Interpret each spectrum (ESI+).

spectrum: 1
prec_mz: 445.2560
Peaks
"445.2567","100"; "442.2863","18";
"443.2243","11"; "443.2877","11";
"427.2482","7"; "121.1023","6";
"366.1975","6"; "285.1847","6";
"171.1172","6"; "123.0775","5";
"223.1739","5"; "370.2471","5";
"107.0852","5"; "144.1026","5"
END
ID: Tentative composition C24H38NaO6+. tR 266 s.

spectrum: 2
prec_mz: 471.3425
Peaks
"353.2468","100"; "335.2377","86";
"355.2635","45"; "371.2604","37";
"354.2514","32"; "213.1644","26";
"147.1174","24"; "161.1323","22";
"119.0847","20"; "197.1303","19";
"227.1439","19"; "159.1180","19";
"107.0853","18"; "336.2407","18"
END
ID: Formula candidates: C25H47N2O6+, score 0.11. Small ions: 161.1323 C12H17+, 147.1174 C11H15+, 107.0853 C8H11+. tR 274 s.

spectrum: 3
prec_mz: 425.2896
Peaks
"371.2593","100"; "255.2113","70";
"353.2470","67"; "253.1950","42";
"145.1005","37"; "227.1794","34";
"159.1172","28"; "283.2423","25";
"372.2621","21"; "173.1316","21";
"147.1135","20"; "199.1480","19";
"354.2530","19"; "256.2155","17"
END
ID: Ion C24H41O6+, likely [M+H]+ of C24H40O6; structure open. Class: Steroids and steroid derivatives. (p = 0.90). tR 276 s.
Fragment ions: 145.1005: C11H13+; 159.1172: C12H15+; 199.1480: C15H19+; 227.1794: C17H23+; 283.2423: C21H31+; 353.2470: C24H33O2+ loss of H8O4; 371.2593: C24H35O3+ loss of 3 H2O

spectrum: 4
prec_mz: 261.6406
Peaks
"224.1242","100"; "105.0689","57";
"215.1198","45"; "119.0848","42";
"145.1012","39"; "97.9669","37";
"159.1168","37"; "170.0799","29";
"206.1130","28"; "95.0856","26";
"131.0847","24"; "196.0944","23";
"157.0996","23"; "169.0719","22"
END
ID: No annotation. tR 279 s.

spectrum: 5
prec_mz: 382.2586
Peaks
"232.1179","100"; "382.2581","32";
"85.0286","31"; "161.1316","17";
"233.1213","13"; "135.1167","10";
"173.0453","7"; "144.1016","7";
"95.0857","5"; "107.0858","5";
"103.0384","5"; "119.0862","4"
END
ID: Ion C21H36NO5+, likely [M+H]+ of C21H35NO5; structure open. (p = 0.75). tR 294 s.
Fragment ions: 85.0286: C4H5O2+; 95.0857: C7H11+; 103.0384: C4H7O3+; 107.0858: C8H11+; 119.0862: C9H11+; 135.1167: C10H15+; 144.1016: C7H14NO2+; 173.0453: C7H9O5+; 232.1179: C10H18NO5+; 382.2581: precursor

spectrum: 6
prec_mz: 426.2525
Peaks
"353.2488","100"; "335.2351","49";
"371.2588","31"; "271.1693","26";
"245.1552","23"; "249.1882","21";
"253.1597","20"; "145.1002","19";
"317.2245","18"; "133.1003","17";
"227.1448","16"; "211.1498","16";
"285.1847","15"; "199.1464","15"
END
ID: Unassigned. tR 300 s.

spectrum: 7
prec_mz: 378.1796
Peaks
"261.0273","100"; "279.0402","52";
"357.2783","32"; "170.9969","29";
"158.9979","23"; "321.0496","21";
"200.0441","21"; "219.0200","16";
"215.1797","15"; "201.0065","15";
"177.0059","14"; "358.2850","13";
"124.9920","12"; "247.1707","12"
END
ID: No confident match or formula. tR 308 s.

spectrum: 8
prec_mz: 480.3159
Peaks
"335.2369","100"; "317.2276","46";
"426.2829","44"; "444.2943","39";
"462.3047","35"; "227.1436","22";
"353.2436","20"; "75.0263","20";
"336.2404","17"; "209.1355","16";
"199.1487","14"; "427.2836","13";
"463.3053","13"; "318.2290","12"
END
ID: [M+H]+ of C27H45NO4S, probably CSCCNC(=O)CCC(C)C1CCC2C3C(=O)CC4CC(O)CCC4(C)C3CC(O)C12C. (p = 0.72). tR 311 s.
Candidates for C27H45NO4S [M+H]+, with the chance of each: CSCCNC(=O)CCC(C)C1CCC2C3C(=O)CC4CC(O)CCC4(C)C3CC(O)C12C (72%); something else (28%)
Fragment ions: 75.0263: C3H7S+; 199.1487: C15H19+; 209.1355: C13H21S+; 227.1436: C16H19O+; 317.2276: C24H29+; 335.2369: C24H31O+; 426.2829: C27H40NOS+ loss of 3 H2O; 444.2943: C27H42NO2S+ loss of 2 H2O; 462.3047: C27H44NO3S+ loss of H2O

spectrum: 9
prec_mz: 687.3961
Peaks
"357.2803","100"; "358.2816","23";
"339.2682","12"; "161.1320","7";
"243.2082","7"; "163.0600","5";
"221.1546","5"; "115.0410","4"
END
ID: Tentative composition C35H59O13+. Class: Steroids and steroid derivatives. (p = 0.79). tR 313 s.
Fragment ions: 161.1320: C12H17+; 163.0600: C6H11O5+; 221.1546: C14H21O2+; 339.2682: C24H35O+; 357.2803: C24H37O2+

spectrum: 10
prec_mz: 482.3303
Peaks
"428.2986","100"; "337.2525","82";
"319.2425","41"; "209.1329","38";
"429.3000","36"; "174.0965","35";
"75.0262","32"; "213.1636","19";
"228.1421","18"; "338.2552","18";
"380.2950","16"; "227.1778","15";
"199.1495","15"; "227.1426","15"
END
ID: [M+H]+ of C27H47NO4S; best candidate, uncertain: CSCCNC(=O)CCC(C)C1CCC2C3C(O)CC4CC(O)CCC4(C)C3CC(O)C12C. (p = 0.51). tR 330 s.
Candidates for C27H47NO4S [M+H]+, with the chance of each: CSCCNC(=O)CCC(C)C1CCC2C3C(O)CC4CC(O)CCC4(C)C3CC(O)C12C (51%); CSCCNC(=O)CCC(C)C1CCC2C3C(O)C(O)C4CC(O)CCC4(C)C3CCC12C (9%); something else (40%)
Fragment ions: 75.0262: C3H7S+; 209.1329: C16H17+; 213.1636: C16H21+; 227.1426: C16H19O+; 228.1421: C12H22NOS+; 319.2425: C24H31+; 337.2525: C24H33O+; 380.2950: C26H38NO+; 428.2986: C27H42NOS+ loss of 3 H2O

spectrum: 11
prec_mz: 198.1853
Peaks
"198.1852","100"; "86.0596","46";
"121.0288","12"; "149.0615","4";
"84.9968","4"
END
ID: Ion C12H24NO+, likely [M+H]+ of C12H23NO; structure open. (p = 0.88). tR 351 s.
Candidates for C12H23NO [M+H]+, with the chance of each: Azacyclotridecan-2-one, O=C1CCCCCCCCCCCN1 (27%); something else (73%)
Fragment ions: 86.0596: C4H8NO+; 198.1852: precursor

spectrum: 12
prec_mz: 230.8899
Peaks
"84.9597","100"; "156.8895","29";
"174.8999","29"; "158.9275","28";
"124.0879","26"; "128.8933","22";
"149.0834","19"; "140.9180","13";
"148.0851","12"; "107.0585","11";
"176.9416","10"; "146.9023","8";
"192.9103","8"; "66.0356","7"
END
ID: Likely inorganic or metal-containing ion. (p = 0.80). tR 741 s.

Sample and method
Species: Acinonyx jubatus
Mass spectrometer: maXis
Preparation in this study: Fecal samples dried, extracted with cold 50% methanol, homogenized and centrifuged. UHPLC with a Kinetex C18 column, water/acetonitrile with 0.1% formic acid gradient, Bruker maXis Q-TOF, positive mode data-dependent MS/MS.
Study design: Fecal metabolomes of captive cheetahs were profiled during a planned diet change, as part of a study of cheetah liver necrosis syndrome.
Extract: 50% methanol
Material: feces
Method: C18 UHPLC, maXis Q-TOF, positive mode
Treatment: beef-only diet
Study: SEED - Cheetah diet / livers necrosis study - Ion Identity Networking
